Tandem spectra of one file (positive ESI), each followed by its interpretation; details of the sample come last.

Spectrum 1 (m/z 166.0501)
84.960/20
95.049/7 C6H7O+
102.970/4
103.075/1
110.060/6 C6H8NO+
120.081/4
120.981/2
122.060/5 C7H8NO+
123.044/6 C7H7O2+
124.047/1
137.043/1
138.055/3 C7H8NO2+
140.071/1
141.055/1
142.967/1
143.997/1
151.027/3 C7H5NO3+•
166.050/100 precursor
Call: Ion formula probably C8H8NO3+. Possibly formed in the source. It comes off at 0.7 min.

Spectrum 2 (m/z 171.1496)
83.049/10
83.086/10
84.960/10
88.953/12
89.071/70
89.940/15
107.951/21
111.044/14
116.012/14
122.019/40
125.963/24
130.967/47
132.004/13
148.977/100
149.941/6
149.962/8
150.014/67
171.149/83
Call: Ion formula probably C9H19N2O+. A better scan would help confirm this. Much of the strong signal is not assigned to this ion. It comes off at 0.9 min.

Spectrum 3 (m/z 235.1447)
84.960/31
89.107/23 C4H13N2+ (piece *NCCCCN)
102.970/7
119.049/5 C8H7O+ (piece *C=Cc1ccc(O)cc1)
120.981/3
147.044/100 C9H7O2+ coumaroyl acylium
148.048/11
164.019/8
164.036/2
177.057/3
179.109/2
209.095/2
213.923/4
218.118/12 C13H16NO2+
219.124/2
226.006/2
235.148/14
Call: Likely Coumaroyl putrescin, NCCCCNC(=O)C=Cc1ccc(O)cc1 (C13H18N2O2, [M+H]+). Likely class: Cinnamic acids and derivatives. It comes off at 0.7 min.
Chance of each structure for C13H18N2O2 [M+H]+: Coumaroyl putrescin, NCCCCNC(=O)C=Cc1ccc(O)cc1 (75%); other (25%)

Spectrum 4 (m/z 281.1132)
133.065/7 C9H9O+
134.060/16 C8H8NO+
147.044/14 C9H7O2+
148.076/10 C9H10NO+
161.060/13 C10H9O2+
164.071/63 C9H10NO2+
165.075/9
176.071/37 C10H10NO2+
193.097/100 C10H13N2O2+
194.084/37
194.103/15
204.066/31 C11H10NO3+
206.117/8 C12H16NO2+
220.088/15
221.092/15 C11H13N2O3+
235.144/41
236.147/8
249.087/14 C12H13N2O4+
Call: Ion formula probably C13H17N2O5+. It comes off at 0.8 min.

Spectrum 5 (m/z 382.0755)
95.011/3
96.018/2
97.026/4
113.021/3
141.052/3
147.030/6 C5H7O5+
157.048/3
169.047/6 C6H10NaO4+
185.042/100 C6H10NaO5+
186.046/8
203.053/27 C6H12NaO6+
231.048/42 C7H12NaO7+
232.051/3
300.029/5
308.034/4
336.029/6
365.072/6
382.076/30 precursor
Call: C14H17NNaO10+; most likely C14H17NO10 as [M+Na]+. No structure assigned. Another ion of the same compound would help confirm this. It comes off at 0.8 min.

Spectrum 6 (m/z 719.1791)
85.029/2
96.045/4
108.046/2
152.034/44 C7H6NO3+
153.040/3
180.008/3
180.029/100 C8H6NO4+
181.033/11
198.040/46 C8H8NO5+
199.043/5
Call: Ion formula probably C28H35N2O20+. It comes off at 0.9 min.
Chance of each structure for C14H17NO10 [2M+H]+: TRIBOA-glucoside, O=C1C(OC2OC(CO)C(O)C(O)C2O)Oc2cc(O)ccc2N1O (30%); other (70%)

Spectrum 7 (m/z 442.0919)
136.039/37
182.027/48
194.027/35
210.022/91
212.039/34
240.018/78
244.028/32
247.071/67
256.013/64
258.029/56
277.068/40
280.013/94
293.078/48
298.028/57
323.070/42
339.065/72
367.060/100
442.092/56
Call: Tentative formulas, best first: C17H20N3O9S+ (score 0.39, explains 100%). Neutral losses: C2H5NO2 to 367.060. It comes off at 0.7 min.

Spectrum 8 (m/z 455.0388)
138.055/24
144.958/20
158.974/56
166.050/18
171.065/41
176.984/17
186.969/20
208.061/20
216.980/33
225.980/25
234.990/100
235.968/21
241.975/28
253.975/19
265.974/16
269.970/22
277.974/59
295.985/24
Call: Reads as inorganic or metal-containing ion. A better scan would help confirm this. It comes off at 0.7 min.

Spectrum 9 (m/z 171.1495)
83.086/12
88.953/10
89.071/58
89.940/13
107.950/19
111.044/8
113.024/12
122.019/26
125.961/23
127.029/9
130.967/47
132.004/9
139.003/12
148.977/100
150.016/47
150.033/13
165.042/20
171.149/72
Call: Ion formula probably C9H19N2O+. The call may need more than this one scan. Much of the strong signal is not assigned to this ion. It comes off at 0.7 min.

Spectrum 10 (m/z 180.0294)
81.034/11 C5H5O+
96.044/52 C5H6NO+
97.048/3
105.070/11
109.028/4 C6H5O2+
111.968/6
120.052/3
121.065/3
123.042/3
124.039/11 C6H6NO2+
135.032/6 C7H5NO2+•
135.044/4
139.982/4
145.029/5
152.034/30 C7H6NO3+
153.039/3
163.039/32
180.029/100 precursor
Call: Composition C8H6NO4+; not identified further. A better scan would help confirm this. It comes off at 1.0 min.
Chance of each structure: 7-hydroxy-4H-1,4-benzoxazine-2,3-dione, O=c1[nH]c2ccc(O)cc2oc1=O as [M+H]+ (8%); TRIBOA, O=C1C(O)Oc2cc(O)ccc2N1O as [M+H-H2O]+ (5%); other (87%)

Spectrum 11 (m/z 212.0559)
95.049/3
98.975/9
110.060/56 C6H8NO+
111.044/35 C6H7O2+
111.063/4
112.047/2
116.986/7
134.997/3
136.040/8 C7H6NO2+
138.055/80 C7H8NO2+
139.039/100 C7H7O3+
140.042/10
158.997/11
164.034/31 C8H6NO3+
165.038/3
166.050/32 C8H8NO3+
167.054/3
177.007/8
Call: Likely DIMBOA, COc1ccc2c(c1)OC(O)C(=O)N2O (C9H9NO5, [M+H]+). It comes off at 0.7 min.
Chance of each structure for C9H9NO5 [M+H]+: DIMBOA, COc1ccc2c(c1)OC(O)C(=O)N2O (73%); 2,5-dihydroxy-7-methoxy-4H-1,4-benzoxazin-3-one, COc1cc(O)c2c(c1)OC(O)C(=O)N2 (3%); other (24%)

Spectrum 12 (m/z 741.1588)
147.031/3
185.042/56 C6H10NaO5+
186.046/4
203.053/16 C6H12NaO6+
231.048/30 C7H12NaO7+
232.055/3
240.012/3
264.035/10 C8H10NO9+
265.042/3
282.046/11 C8H12NO10+
363.047/3
365.078/3
382.007/3
382.075/100
383.078/17
384.058/3
419.029/8
437.041/17
Call: Ion formula probably C28H34N2NaO20+. Another ion of the same compound would help confirm this. It comes off at 0.9 min.

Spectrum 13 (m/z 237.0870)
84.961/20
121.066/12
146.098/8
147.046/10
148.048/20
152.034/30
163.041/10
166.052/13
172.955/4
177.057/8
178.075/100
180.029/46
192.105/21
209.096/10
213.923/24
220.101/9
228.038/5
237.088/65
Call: Ion formula probably C11H13N2O4+. A better scan would help confirm this. It comes off at 0.7 min.

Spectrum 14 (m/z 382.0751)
138.056/8
140.070/5 C7H10NO2+
147.045/6
163.042/13
169.049/4 C8H9O4+
169.099/5
178.052/16
185.042/100 C6H10NaO5+
186.049/12
203.053/27 C6H12NaO6+
206.047/5
213.126/5
231.048/35 C7H12NaO7+
263.095/6
291.089/6
336.034/6 C12H11NNaO9+
365.080/4
382.075/66 precursor
Call: C14H17NNaO10+; most likely C14H17NO10 as [M+Na]+. No structure assigned. Another ion of the same compound would help confirm this. It comes off at 1.0 min.

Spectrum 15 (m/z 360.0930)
81.034/3
85.029/4
96.044/5 C5H6NO+
108.044/2
124.040/4
152.034/47 C7H6NO3+
153.038/5
180.029/100 C8H6NO4+
181.033/9
198.040/14 C8H8NO5+
Call: Tentatively TRIBOA-glucoside, O=C1C(OC2OC(CO)C(O)C(O)C2O)Oc2cc(O)ccc2N1O or a related isomer (C14H17NO10, [M+H]+). It comes off at 0.9 min.
Chance of each structure for C14H17NO10 [M+H]+: TRIBOA-glucoside, O=C1C(OC2OC(CO)C(O)C(O)C2O)Oc2cc(O)ccc2N1O (54%); other (46%)

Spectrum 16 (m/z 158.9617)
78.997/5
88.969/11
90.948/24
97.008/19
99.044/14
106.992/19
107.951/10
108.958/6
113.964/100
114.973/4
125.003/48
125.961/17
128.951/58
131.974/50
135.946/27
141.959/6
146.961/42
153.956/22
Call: Reads as inorganic or metal-containing ion. It comes off at 1.0 min.

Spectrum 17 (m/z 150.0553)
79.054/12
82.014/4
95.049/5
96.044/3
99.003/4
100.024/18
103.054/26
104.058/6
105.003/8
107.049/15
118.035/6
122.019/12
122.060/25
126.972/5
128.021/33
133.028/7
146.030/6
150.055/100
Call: Composition C8H8NO2+; not identified further. It comes off at 0.5 min.

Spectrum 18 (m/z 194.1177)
95.049/4 C6H7O+
107.049/5 C7H7O+
109.959/3
110.060/3 C6H8NO+
113.964/4
123.044/3 C7H7O2+
135.044/61 C8H7O2+
136.048/6
136.076/6 C8H10NO+
150.055/21 C8H8NO2+
152.034/4
153.055/5
166.050/26
167.056/3
170.973/5
172.953/7
178.050/31
194.118/100 precursor
Call: C11H16NO2+; most likely C11H15NO2 as [M+H]+. No structure assigned. It comes off at 0.7 min.

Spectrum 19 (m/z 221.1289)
84.960/9
90.977/4
91.054/8 C7H7+
105.071/4
119.049/17 C8H7O+
120.081/4 C8H10N+
121.065/54 C8H9O+
147.044/80 C9H7O2+
148.048/10
150.091/57 C9H12NO+
161.060/4
163.041/10
172.136/9
178.123/14 C11H16NO+
204.067/18
204.102/100 C12H14NO2+
205.105/19
221.129/7 precursor
Call: [M+H]+ of C12H16N2O2; best candidate, uncertain: N-(3-aminopropyl)-3-(4-hydroxyphenyl)prop-2-enimidic acid, NCCCNC(=O)C=Cc1ccc(O)cc1. Likely class: Cinnamic acids and derivatives. It comes off at 0.9 min.
Chance of each structure for C12H16N2O2 [M+H]+: N-(3-aminopropyl)-3-(4-hydroxyphenyl)prop-2-enimidic acid, NCCCNC(=O)C=Cc1ccc(O)cc1 (66%); other (34%)

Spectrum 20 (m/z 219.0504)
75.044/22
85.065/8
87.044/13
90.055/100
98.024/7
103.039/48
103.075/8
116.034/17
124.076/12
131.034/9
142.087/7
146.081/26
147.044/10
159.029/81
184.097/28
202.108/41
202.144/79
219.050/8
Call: Ion formula probably C8H11O7+. A better scan would help confirm this. Much of the strong signal is not assigned to this ion. It comes off at 0.6 min.

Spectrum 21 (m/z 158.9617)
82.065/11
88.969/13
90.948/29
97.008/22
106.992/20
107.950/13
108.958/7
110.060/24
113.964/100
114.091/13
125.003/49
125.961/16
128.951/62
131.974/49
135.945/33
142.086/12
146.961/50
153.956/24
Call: Reads as inorganic or metal-containing ion. It comes off at 0.9 min.

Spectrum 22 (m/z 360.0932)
81.034/3
85.029/4 C4H5O2+
96.044/6 C5H6NO+
108.044/2
109.029/3
124.039/3
127.039/2
136.039/4 C7H6NO2+
152.034/51 C7H6NO3+
153.038/4
164.034/34 C8H6NO3+
180.029/100 C8H6NO4+
181.033/11
182.045/12 C8H8NO4+
198.040/13 C8H8NO5+
Call: Tentatively TRIBOA-glucoside, O=C1C(OC2OC(CO)C(O)C(O)C2O)Oc2cc(O)ccc2N1O or a related isomer (C14H17NO10, [M+H]+). It comes off at 0.7 min.
Chance of each structure for C14H17NO10 [M+H]+: TRIBOA-glucoside, O=C1C(OC2OC(CO)C(O)C(O)C2O)Oc2cc(O)ccc2N1O (54%); other (46%)

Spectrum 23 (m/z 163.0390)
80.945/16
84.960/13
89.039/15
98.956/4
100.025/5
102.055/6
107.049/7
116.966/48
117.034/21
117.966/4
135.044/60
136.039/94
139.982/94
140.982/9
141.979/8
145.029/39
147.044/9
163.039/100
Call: Ion formula probably C9H7O3+. Much of the strong signal is not assigned to this ion. It comes off at 0.9 min.

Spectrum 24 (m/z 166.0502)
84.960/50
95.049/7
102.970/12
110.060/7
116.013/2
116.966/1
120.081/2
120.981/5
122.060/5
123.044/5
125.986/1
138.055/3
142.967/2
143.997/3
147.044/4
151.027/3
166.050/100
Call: Probably not a sample metabolite as such: calcium adduct ion, CaC2H12N3O3+. It comes off at 1.0 min.

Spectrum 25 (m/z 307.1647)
84.081/2 C5H10N+
116.107/1
128.107/1 C7H14NO+
216.102/2 C13H14NO2+
261.160/27 C15H21N2O2+
262.107/1
262.163/5
307.165/100 precursor
Call: Ion formula probably C16H23N2O4+. A better scan would help confirm this. It comes off at 0.8 min.

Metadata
Sample origin: Zea mays with Bacillus subtilis
Instrument: Q-Exactive
Preparation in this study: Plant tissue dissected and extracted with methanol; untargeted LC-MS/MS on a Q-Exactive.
Material: corn plant tissue
Treatment: Bacillus subtilis inoculation
Extract: methanol
Title: Corn-Bacillus Interaction V
Tags: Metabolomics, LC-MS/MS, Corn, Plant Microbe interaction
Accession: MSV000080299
